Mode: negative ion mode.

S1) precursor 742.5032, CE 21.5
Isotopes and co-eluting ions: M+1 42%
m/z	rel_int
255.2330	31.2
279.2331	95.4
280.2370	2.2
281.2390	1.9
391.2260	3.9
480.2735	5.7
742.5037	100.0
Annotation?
C40H73NO9P-; most likely C40H74NO9P as [M-H]-. No structure assigned. Class: Glycerophospholipids. Estimated probability 0.83. Elutes at 792 s.
Possible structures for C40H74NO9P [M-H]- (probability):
- 0.16 CCCCCC=CCC=CCCCCCCCC(=O)OC(COC(=O)CCCCCCCCCCCCCCC)COP(=O)(O)OCCNC=O (in silico)
- 0.84 other
Fragment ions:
- 742.5037 precursor
- 480.2735 C22H43NO8P-
- 391.2260 C19H36O6P-
- 279.2331 C18H31O2-
- 255.2330 C16H31O2-

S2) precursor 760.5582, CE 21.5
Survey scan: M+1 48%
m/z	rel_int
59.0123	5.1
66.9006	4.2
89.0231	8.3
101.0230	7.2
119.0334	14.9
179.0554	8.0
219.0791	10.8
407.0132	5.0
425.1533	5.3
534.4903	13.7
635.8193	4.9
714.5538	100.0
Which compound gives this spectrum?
Ion formula C41H78NO11-; adduct and structure open. A better scan would help confirm this. Estimated probability 0.90. Elutes at 793 s.
Fragment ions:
- 714.5538 C40H76NO9- (CH2O2 lost)
- 534.4903 C34H64NO3-
- 179.0554 C6H11O6-

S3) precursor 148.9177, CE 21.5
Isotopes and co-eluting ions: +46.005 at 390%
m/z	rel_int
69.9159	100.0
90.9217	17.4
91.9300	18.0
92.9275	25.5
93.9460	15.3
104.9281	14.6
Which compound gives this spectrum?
Reads as inorganic or metal-containing ion. Estimated probability 0.80. Elutes at 794 s.

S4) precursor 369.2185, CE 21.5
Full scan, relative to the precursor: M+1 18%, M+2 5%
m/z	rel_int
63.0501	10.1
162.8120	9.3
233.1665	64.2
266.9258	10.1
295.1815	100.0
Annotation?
Ion formula probably C22H29N2O3-. A better scan would help confirm this. Estimated probability 0.72. Elutes at 795 s.
Fragment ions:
- 295.1815 C19H23N2O- (C3H6O2 lost)
- 233.1665 C14H21N2O-

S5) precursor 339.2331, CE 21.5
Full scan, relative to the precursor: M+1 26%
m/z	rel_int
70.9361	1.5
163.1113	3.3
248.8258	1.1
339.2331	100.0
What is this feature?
Ion formula probably C23H31O2-. Elutes at 795 s.

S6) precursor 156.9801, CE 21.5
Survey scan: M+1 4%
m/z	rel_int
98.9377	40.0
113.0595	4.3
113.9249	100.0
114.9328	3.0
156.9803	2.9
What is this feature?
Reads as inorganic or metal-containing ion. Estimated probability 0.80. Elutes at 795 s.

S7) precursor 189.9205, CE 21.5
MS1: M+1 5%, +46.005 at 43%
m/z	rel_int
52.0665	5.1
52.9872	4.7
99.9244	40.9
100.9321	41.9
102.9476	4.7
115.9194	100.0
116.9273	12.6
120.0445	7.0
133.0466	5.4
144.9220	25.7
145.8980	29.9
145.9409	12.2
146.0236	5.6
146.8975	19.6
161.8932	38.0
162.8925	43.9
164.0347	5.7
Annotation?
Reads as inorganic or metal-containing ion. Estimated probability 0.80. Elutes at 795 s.

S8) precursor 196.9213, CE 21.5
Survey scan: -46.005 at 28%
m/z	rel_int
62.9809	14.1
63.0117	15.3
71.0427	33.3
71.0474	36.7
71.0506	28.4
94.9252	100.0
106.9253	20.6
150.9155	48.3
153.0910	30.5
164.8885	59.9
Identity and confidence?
Reads as inorganic or metal-containing ion. Estimated probability 0.80. Elutes at 796 s.

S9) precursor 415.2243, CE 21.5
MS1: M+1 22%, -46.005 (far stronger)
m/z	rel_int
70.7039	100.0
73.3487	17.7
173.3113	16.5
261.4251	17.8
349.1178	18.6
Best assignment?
Ion formula probably C23H31N2O5-. A better scan would help confirm this. Much of the strong signal is not assigned to this ion. Elutes at 797 s.

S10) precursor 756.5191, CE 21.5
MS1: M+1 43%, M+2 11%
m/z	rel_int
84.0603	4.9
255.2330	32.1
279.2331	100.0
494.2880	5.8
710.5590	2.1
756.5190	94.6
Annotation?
C41H75NO9P-; most likely C41H76NO9P as [M-H]-. No structure assigned. Class: Glycerophospholipids. Estimated probability 0.84. Elutes at 800 s.
Possible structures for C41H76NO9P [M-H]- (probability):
- 0.05 CCCCCC=CCC=CCCCCCCCC(=O)OC(COC(=O)CCCCCCCCCCCCCCC)COP(=O)(O)OCCNC(C)=O (in silico)
- 0.04 CCCCCCC=CC=CCCCCCCCC(=O)OCC(COP(=O)(O)OCCNC(=O)CCCCCCCCCCCCCCC)OC(C)=O
- 0.03 CCCCCC=CCC=CCCCCCCCC(=O)OCC(COP(=O)(O)OCCNC(C)=O)OC(=O)CCCCCCCCCCCCCCC (in silico)
- 0.03 CCCCCC=CCC=CCCCCCCCC(=O)OC(COC(C)=O)COP(=O)(O)OCCNC(=O)CCCCCCCCCCCCCCC
- 0.85 other
Fragment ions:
- 756.5190 precursor
- 494.2880 C23H45NO8P-
- 279.2331 C18H31O2-
- 255.2330 C16H31O2-

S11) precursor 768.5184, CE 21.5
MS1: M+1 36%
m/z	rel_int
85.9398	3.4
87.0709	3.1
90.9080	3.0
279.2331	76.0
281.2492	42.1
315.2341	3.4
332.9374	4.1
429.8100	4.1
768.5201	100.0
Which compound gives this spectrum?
Tentatively the lipid PS O-36:4 (C42H76NO9P, [M-H]-). Estimated probability 0.58. Elutes at 800 s.
Fragment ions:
- 768.5201 precursor
- 281.2492 C18H33O2-
- 279.2331 C18H31O2-

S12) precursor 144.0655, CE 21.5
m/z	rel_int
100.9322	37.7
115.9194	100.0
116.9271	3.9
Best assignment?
Reads as inorganic or metal-containing ion. Estimated probability 0.80. Elutes at 802 s.

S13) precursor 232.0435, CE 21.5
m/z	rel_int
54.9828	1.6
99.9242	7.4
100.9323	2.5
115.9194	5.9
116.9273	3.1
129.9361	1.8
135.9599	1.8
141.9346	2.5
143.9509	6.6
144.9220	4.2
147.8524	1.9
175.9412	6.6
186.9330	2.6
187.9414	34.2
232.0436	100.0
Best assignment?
Reads as inorganic or metal-containing ion. Estimated probability 0.80. The spectrum may be mixed. Elutes at 804 s.

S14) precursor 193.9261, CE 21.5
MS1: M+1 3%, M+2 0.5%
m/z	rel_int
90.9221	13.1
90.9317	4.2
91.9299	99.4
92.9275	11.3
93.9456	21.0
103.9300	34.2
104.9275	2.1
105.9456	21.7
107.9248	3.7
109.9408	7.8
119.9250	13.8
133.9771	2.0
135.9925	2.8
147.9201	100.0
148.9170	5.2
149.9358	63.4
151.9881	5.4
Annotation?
Reads as inorganic or metal-containing ion. Estimated probability 0.80. Elutes at 804 s.

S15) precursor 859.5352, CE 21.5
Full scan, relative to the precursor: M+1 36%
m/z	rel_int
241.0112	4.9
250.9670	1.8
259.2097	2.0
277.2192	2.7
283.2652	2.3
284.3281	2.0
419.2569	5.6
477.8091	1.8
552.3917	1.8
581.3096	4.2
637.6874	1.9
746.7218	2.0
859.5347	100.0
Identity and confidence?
C45H80O13P-; most likely C45H81O13P as [M-H]-. No structure assigned. Class: Glycerophospholipids. A better scan would help confirm this. Estimated probability 0.75. Elutes at 805 s.
Fragment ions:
- 859.5347 precursor
- 581.3096 C27H50O11P-
- 419.2569 C21H40O6P-
- 283.2652 C18H35O2-
- 241.0112 C6H10O8P-

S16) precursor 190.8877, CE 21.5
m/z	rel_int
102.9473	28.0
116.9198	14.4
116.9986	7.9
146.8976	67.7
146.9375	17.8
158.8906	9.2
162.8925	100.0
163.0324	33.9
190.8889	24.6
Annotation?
Reads as inorganic or metal-containing ion. Estimated probability 0.80. The spectrum may be mixed. Elutes at 805 s.

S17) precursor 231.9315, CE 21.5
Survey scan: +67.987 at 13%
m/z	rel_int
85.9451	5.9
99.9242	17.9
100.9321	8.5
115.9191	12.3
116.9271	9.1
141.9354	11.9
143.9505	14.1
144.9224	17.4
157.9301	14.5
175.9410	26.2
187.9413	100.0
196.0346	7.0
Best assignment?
Reads as inorganic or metal-containing ion. Estimated probability 0.80. Elutes at 806 s.

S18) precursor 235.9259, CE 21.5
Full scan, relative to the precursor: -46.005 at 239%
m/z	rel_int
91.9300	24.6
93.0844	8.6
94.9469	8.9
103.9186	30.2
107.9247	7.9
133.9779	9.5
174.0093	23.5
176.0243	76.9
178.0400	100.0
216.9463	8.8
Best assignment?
Reads as inorganic or metal-containing ion. A better scan would help confirm this. Estimated probability 0.78. Elutes at 807 s.

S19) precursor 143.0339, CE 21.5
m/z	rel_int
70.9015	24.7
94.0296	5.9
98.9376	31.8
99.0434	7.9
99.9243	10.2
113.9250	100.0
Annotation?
Reads as inorganic or metal-containing ion. Estimated probability 0.80. The spectrum may be mixed. Elutes at 807 s.

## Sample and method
Species: Solanum lycopersicum
Acquired on: Thermo Q Exactive Plus Orbitrap
Preparation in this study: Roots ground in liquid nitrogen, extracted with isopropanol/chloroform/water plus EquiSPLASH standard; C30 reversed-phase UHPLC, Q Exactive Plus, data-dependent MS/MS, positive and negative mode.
Treatment: control (no waterlogging)
Extract: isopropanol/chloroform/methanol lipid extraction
Strain: Moneymaker
Method: C30 reversed phase, negative mode
Material: roots
Project: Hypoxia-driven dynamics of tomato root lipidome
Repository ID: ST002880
